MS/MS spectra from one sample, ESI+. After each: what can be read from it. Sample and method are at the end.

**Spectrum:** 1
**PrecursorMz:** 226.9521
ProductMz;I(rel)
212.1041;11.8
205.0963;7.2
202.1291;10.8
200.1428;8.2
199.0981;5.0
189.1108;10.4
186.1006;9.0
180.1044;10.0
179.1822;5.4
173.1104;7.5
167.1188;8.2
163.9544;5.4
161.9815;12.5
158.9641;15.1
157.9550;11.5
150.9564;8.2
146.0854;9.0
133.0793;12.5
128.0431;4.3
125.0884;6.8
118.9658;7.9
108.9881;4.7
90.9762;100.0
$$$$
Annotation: Probably not a sample metabolite as such: salt cluster ion, C3HO4F3Na3+. This scan alone may not settle the call. (p = 0.95). Eluted at 9.9 min.

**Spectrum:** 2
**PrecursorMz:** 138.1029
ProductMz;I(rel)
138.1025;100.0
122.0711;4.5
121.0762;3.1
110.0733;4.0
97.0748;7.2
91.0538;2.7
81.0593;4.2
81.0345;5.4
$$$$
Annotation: Ion formula C7H12N3+; adduct and structure open. Eluted at 10.0 min.

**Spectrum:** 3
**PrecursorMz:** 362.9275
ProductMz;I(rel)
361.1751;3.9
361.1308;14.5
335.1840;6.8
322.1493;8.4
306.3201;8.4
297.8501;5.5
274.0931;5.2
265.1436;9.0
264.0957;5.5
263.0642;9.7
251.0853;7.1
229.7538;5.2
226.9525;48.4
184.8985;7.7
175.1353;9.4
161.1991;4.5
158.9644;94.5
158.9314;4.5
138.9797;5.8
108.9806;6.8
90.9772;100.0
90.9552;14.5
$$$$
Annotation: Probably not a sample metabolite as such: salt cluster ion, C2H9O10SNa6+. (p = 0.97). Eluted at 10.0 min.

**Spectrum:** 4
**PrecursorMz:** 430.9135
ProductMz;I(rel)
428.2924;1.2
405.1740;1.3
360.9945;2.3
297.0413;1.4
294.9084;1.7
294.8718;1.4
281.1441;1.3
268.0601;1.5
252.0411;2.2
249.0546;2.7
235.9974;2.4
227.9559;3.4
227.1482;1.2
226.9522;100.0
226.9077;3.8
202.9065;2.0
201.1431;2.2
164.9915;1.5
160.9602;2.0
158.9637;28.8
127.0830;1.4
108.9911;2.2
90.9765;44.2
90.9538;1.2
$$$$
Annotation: Likely inorganic or metal-containing ion. (p = 0.80). Eluted at 10.0 min.

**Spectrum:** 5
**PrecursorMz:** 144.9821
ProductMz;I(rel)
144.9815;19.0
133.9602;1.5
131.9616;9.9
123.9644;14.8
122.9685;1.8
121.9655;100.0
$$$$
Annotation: Likely inorganic or metal-containing ion. (p = 0.80). Eluted at 10.0 min.

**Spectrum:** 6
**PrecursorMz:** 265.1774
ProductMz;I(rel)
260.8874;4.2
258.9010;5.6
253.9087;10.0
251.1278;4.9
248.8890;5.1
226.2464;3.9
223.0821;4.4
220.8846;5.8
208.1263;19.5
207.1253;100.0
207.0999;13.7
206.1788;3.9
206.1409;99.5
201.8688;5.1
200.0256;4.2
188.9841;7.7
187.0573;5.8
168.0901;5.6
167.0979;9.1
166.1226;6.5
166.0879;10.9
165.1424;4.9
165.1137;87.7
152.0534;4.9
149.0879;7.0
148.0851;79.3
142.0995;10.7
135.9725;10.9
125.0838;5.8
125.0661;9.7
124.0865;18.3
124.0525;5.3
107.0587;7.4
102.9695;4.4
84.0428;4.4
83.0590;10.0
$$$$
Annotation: No confident match or formula. Eluted at 10.0 min.

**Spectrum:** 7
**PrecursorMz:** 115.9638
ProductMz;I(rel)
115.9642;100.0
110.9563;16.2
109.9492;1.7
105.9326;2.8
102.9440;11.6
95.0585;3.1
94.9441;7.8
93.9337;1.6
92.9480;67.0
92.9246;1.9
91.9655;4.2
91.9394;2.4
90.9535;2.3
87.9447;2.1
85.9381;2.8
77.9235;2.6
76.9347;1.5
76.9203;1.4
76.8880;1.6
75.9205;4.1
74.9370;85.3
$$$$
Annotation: Likely inorganic or metal-containing ion. (p = 0.80). Eluted at 10.0 min.

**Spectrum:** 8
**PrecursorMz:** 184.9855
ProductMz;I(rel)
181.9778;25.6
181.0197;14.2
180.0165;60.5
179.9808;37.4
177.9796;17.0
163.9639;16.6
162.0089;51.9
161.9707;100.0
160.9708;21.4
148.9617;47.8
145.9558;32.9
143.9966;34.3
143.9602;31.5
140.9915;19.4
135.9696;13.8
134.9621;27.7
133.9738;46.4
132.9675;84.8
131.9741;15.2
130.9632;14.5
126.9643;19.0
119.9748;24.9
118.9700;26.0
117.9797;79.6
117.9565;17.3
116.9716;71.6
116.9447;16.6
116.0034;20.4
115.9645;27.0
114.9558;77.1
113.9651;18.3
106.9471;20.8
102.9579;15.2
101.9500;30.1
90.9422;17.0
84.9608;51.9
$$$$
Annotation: Likely inorganic or metal-containing ion. (p = 0.80). Eluted at 10.1 min.

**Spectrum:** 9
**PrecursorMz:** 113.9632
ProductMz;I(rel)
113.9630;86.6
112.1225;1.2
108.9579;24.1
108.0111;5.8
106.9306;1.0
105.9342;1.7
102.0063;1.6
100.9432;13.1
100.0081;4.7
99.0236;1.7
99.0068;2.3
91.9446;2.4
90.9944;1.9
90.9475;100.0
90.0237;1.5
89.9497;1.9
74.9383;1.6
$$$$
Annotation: Likely inorganic or metal-containing ion. (p = 0.80). Eluted at 10.1 min.

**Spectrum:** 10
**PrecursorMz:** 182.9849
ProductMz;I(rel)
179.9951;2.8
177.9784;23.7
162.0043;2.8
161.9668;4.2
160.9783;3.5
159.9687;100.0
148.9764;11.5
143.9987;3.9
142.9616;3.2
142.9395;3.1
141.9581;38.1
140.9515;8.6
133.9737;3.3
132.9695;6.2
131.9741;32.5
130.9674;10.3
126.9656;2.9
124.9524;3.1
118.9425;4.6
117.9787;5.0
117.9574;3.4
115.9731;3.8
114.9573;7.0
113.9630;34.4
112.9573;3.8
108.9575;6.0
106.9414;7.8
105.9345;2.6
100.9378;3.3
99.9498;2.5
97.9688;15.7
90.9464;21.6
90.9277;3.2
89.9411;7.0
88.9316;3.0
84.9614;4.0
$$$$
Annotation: Likely inorganic or metal-containing ion. (p = 0.80). Eluted at 10.1 min.

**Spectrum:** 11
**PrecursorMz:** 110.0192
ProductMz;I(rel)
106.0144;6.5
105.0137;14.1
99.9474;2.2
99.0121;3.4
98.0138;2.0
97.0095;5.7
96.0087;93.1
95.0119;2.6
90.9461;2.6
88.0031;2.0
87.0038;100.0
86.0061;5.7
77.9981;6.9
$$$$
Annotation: Probably not a sample metabolite as such: magnesium adduct ion, MgC2H7O2Na+. This scan alone may not settle the call. (p = 0.80). Eluted at 10.2 min.

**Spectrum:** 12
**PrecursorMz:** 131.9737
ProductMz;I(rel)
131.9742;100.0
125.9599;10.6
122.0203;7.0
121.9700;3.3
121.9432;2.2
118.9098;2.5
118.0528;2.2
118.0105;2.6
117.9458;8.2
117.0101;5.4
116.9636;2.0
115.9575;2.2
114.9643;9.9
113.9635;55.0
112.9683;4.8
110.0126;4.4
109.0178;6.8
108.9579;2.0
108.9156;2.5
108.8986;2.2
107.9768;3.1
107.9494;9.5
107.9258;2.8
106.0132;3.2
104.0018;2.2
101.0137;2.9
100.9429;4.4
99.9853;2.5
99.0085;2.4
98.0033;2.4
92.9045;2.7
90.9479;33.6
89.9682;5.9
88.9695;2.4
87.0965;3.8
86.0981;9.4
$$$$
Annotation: Likely inorganic or metal-containing ion. (p = 0.80). Eluted at 10.2 min.

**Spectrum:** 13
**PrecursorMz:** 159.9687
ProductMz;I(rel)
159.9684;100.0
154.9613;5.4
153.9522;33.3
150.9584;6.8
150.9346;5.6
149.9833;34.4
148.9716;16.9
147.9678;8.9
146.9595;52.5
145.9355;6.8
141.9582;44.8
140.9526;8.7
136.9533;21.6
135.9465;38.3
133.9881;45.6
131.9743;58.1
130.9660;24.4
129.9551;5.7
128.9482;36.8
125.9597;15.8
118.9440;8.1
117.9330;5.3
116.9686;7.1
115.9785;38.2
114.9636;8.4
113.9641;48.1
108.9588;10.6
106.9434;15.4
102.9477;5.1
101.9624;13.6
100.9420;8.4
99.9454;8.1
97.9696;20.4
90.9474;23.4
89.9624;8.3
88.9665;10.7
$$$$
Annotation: Likely inorganic or metal-containing ion. This scan alone may not settle the call. (p = 0.78). Eluted at 10.2 min.

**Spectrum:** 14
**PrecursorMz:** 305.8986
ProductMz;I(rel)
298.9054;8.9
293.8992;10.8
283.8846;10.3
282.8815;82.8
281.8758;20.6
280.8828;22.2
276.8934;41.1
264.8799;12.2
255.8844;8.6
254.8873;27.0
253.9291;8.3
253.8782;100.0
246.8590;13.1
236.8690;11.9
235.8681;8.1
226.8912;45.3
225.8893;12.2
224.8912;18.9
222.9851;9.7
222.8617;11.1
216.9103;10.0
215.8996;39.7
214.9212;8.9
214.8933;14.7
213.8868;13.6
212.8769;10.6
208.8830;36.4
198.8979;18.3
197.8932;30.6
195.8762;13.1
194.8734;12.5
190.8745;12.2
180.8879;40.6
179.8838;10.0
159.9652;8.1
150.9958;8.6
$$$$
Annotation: Likely inorganic or metal-containing ion. (p = 0.80). Eluted at 10.2 min.

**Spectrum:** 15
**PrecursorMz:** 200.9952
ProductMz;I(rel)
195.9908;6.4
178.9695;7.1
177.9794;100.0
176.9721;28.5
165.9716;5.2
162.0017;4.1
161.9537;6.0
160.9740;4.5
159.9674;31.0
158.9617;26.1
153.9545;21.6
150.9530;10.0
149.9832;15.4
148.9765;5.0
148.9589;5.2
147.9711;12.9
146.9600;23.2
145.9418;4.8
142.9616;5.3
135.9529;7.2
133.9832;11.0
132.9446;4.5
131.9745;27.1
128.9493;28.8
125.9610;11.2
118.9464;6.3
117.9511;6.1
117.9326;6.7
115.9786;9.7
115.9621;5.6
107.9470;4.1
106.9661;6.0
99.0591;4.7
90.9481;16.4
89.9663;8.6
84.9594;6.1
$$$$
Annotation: Likely inorganic or metal-containing ion. (p = 0.80). Eluted at 10.3 min.

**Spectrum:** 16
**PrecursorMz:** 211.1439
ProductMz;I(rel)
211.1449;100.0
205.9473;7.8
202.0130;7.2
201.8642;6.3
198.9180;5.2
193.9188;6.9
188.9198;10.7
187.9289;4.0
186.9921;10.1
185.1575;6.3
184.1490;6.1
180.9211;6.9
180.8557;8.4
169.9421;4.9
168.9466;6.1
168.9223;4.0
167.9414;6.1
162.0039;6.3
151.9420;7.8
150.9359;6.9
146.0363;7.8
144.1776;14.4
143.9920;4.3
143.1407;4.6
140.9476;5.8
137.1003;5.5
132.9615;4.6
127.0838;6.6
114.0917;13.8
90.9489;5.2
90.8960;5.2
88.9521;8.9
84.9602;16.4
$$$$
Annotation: Tentative composition C11H19N2O2+. This scan alone may not settle the call. Eluted at 10.4 min.

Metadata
Source given for the study: Escherichia coli
Acquired on: maXis 4G
Preparation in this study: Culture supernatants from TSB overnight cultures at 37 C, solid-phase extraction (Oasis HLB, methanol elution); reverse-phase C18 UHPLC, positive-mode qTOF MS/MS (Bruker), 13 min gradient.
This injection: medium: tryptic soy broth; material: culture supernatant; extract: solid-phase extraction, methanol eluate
Title: AMG Bloom Attack
